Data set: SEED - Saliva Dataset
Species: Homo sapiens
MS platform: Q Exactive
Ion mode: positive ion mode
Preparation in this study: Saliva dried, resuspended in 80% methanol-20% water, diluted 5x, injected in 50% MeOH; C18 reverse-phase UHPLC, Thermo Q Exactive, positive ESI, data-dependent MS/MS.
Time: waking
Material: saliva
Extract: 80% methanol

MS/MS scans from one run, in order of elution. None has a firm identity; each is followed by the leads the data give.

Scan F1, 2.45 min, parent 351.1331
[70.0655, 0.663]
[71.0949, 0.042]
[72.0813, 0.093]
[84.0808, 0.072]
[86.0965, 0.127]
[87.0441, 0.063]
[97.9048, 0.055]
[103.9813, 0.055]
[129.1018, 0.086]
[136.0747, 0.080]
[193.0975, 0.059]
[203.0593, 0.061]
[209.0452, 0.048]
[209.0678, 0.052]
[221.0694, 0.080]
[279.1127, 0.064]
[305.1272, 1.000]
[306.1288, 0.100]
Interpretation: Ion formula probably C20H19N2O4+. This ion alone may not settle the call.

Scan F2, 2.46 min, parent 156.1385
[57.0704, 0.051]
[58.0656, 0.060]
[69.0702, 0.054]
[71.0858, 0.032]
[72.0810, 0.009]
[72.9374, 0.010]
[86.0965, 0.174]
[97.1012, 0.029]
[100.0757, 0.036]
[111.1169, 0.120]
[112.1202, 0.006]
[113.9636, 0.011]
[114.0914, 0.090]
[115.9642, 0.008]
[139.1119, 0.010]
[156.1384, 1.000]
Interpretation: Likely the lipid FA 9:1 amide (C9H17NO, [M+H]+).
Peak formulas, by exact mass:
- 57.0704 C4H9+
- 58.0656 C3H8N+
- 69.0702 C5H9+
- 71.0858 C5H11+
- 72.0810 C4H10N+
- 86.0965 C5H12N+
- 97.1012 C7H13+
- 100.0757 C5H10NO+
- 111.1169 C8H15+
- 114.0914 C6H12NO+
- 139.1119 C9H15O+
- 156.1384 C9H18NO+ (precursor)

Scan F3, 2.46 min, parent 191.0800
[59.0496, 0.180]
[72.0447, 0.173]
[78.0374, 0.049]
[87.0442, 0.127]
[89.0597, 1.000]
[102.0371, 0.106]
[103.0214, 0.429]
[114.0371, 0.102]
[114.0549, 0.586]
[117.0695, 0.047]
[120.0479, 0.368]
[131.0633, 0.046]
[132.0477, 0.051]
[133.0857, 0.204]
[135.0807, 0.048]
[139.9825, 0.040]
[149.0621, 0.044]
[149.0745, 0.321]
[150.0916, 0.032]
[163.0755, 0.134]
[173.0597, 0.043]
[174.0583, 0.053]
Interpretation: Small ions: 133.0857 C6H13O3+, 114.0549 C5H8NO2+, 89.0597 C4H9O2+, 87.0442 C4H7O2+, 72.0447 C3H6NO+, 59.0496 C3H7O+. Possible markers: 133.0857 (polyethylene glycol unit), 89.0597 (polyethylene glycol unit). No formula scored well. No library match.

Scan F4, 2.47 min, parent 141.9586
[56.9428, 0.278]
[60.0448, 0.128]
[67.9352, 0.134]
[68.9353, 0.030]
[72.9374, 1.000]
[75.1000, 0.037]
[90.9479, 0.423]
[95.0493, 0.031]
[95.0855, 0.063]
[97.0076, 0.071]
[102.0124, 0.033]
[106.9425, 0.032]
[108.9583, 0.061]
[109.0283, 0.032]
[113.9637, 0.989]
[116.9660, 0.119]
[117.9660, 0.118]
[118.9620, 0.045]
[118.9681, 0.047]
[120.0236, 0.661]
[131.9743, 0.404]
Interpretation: Reads as inorganic or metal-containing ion.

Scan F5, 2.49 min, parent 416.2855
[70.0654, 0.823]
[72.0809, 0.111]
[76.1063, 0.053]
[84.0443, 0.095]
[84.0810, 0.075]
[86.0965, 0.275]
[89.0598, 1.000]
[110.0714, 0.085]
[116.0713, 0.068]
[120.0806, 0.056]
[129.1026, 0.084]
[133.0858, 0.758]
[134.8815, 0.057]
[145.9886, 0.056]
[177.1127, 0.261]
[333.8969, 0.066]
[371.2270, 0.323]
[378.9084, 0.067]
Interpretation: Ion formula probably C18H42NO9+. Likely class: Organooxygen compounds. This scan alone may not settle the call.
Peak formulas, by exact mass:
- 89.0598 C4H9O2+
- 133.0858 C6H13O3+
- 177.1127 C8H17O4+
- 371.2270 C16H35O9+

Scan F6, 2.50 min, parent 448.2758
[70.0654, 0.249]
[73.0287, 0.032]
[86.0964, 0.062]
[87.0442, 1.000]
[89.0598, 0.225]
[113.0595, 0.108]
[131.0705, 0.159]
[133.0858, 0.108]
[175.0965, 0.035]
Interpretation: Ion formula probably C18H42NO11+.
Peak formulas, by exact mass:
- 87.0442 C4H7O2+
- 89.0598 C4H9O2+
- 113.0595 C6H9O2+
- 131.0705 C6H11O3+
- 133.0858 C6H13O3+

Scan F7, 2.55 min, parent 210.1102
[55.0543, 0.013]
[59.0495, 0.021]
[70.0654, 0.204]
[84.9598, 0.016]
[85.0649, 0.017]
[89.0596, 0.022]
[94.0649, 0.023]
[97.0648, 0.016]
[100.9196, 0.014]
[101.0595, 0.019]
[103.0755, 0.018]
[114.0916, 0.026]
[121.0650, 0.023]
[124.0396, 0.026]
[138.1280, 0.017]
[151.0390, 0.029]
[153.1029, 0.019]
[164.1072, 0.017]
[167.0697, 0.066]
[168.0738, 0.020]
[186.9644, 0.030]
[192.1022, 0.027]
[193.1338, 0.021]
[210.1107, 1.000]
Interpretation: Small ions: 138.1280 C9H16N+, 114.0916 C6H12NO+, 103.0755 C5H11O2+, 101.0595 C5H9O2+, 97.0648 C6H9O+, 89.0596 C4H9O2+, 85.0649 C5H9O+, 70.0654 C4H8N+, 59.0495 C3H7O+, 55.0543 C4H7+. Possible markers: 70.0654 (proline immonium). No formula scored well. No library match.

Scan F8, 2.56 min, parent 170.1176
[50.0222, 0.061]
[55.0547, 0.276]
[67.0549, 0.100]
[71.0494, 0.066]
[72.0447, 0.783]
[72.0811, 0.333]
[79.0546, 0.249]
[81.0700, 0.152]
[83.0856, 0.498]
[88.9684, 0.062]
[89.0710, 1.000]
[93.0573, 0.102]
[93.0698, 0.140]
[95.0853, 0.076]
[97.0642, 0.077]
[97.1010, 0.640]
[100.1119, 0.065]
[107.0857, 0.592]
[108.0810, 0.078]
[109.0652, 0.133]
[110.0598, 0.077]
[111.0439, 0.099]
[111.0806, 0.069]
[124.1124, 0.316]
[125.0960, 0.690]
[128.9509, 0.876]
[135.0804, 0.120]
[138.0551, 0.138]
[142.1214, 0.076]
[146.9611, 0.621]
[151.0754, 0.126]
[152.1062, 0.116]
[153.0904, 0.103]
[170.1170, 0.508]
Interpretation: Ion formula probably C9H16NO2+.
Peak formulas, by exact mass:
- 55.0547 C4H7+
- 67.0549 C5H7+
- 71.0494 C4H7O+
- 72.0447 C3H6NO+
- 72.0811 C4H10N+
- 79.0546 C6H7+
- 81.0700 C6H9+
- 83.0856 C6H11+
- 93.0573 C6H7N+•
- 93.0698 C7H9+
- 95.0853 C7H11+
- 97.0642 C6H9O+
- 97.1010 C7H13+
- 100.1119 C6H14N+
- 107.0857 C8H11+
- 108.0810 C7H10N+
- 109.0652 C7H9O+
- 110.0598 C6H8NO+
- 111.0439 C6H7O2+
- 111.0806 C7H11O+
- 124.1124 C8H14N+
- 125.0960 C8H13O+
- 135.0804 C9H11O+
- 152.1062 C9H14NO+
- 153.0904 C9H13O2+
- 170.1170 C9H16NO2+ (precursor)

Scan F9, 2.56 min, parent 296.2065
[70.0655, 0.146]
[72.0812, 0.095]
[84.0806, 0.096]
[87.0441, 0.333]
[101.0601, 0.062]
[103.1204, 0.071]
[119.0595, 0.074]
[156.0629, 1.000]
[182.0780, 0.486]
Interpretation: Ion formula C13H30NO6+; adduct and structure open. This scan alone may not settle the call.

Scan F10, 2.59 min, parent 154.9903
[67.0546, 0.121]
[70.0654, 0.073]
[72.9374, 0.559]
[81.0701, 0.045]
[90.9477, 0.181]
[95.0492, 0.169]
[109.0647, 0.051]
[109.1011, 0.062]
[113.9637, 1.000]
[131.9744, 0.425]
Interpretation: Reads as inorganic or metal-containing ion.

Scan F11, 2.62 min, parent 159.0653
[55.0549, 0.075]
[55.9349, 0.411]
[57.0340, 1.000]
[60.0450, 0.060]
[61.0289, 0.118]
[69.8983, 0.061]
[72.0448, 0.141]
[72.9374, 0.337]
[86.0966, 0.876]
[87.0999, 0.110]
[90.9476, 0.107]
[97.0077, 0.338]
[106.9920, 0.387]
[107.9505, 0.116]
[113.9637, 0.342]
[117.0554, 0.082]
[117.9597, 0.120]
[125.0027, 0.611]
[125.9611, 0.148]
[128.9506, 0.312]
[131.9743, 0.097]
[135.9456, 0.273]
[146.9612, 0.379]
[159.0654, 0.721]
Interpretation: Small ions: 61.0289 C2H5O2+, 57.0340 C3H5O+. No formula scored well. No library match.

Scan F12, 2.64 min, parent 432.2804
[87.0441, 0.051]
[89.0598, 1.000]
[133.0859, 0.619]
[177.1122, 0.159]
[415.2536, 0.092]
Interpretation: [M+NH4]+ of C18H38O10, probably Nonaethylene glycol, OCCOCCOCCOCCOCCOCCOCCOCCOCCO. Likely class: Organooxygen compounds.
Structure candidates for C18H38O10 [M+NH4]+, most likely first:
- Nonaethylene glycol, OCCOCCOCCOCCOCCOCCOCCOCCOCCO (0.88)
- something else (0.12)
Peak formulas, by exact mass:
- 87.0441 C4H7O2+
- 89.0598 C4H9O2+ from *CCOCCO
- 133.0859 C6H13O3+ from *CCOCCOCCO
- 177.1122 C8H17O4+ from *CCOCCOCCOCCO
- 415.2536 C18H39O10+

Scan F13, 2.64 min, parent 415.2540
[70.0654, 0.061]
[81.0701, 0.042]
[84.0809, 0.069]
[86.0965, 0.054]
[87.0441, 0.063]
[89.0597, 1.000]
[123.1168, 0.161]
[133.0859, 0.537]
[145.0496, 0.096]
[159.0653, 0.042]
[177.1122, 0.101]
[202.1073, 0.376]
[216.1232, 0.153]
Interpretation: [M+H]+ of C18H38O10, probably Nonaethylene glycol, OCCOCCOCCOCCOCCOCCOCCOCCOCCO. Likely class: Organooxygen compounds.
Structure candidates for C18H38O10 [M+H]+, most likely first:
- Nonaethylene glycol, OCCOCCOCCOCCOCCOCCOCCOCCOCCO (0.85)
- something else (0.15)
Peak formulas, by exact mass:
- 81.0701 C6H9+
- 87.0441 C4H7O2+
- 89.0597 C4H9O2+ from *CCOCCO
- 123.1168 C9H15+
- 133.0859 C6H13O3+ from *CCOCCOCCO
- 145.0496 C6H9O4+
- 159.0653 C7H11O4+
- 177.1122 C8H17O4+ from *CCOCCOCCOCCO

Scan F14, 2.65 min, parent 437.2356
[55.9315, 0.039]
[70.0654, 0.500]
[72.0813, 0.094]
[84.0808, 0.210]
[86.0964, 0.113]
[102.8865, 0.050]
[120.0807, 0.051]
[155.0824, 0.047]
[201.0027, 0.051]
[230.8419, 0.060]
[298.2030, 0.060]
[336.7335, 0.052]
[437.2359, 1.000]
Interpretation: Small ions: 120.0807 C8H10N+, 86.0964 C5H12N+, 84.0808 C5H10N+, 72.0813 C4H10N+, 70.0654 C4H8N+. Possible markers: 86.0964 (leucine or isoleucine immonium), 84.0808 (lysine or pipecolate immonium), 70.0654 (proline immonium). No formula scored well. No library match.

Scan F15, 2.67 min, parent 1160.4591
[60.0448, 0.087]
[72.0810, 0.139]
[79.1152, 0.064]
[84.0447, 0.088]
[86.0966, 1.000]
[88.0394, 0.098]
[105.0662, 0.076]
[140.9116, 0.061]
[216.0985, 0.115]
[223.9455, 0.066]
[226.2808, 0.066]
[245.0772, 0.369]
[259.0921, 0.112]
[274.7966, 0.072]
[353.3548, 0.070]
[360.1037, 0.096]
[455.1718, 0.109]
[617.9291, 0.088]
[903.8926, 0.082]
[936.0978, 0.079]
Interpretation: Small ions: 105.0662 C3H9N2O2+, 88.0394 C3H6NO2+, 86.0966 C5H12N+, 84.0447 C4H6NO+, 72.0810 C4H10N+, 60.0448 C2H6NO+. Possible markers: 86.0966 (leucine or isoleucine immonium). No formula scored well. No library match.
